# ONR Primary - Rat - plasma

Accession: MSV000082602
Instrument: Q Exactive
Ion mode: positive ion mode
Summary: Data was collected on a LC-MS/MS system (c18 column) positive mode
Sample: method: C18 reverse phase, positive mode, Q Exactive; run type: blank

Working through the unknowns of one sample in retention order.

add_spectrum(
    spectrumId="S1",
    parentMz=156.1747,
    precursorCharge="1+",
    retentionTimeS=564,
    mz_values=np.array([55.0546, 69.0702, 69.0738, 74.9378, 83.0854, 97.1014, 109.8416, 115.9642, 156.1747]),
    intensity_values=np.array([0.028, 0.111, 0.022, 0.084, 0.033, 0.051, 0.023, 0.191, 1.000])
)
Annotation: Ion formula C10H22N+; adduct and structure open.

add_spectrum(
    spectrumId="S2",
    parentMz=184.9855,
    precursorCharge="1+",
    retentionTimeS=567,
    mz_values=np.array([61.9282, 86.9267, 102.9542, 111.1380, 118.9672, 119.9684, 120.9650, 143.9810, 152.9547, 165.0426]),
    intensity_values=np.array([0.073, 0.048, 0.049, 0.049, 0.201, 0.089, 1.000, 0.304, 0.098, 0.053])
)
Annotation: Reads as inorganic or metal-containing ion.

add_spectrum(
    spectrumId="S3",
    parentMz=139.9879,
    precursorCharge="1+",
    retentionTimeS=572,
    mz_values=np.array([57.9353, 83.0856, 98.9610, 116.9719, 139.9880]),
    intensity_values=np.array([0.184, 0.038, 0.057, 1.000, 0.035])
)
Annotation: Reads as inorganic or metal-containing ion.
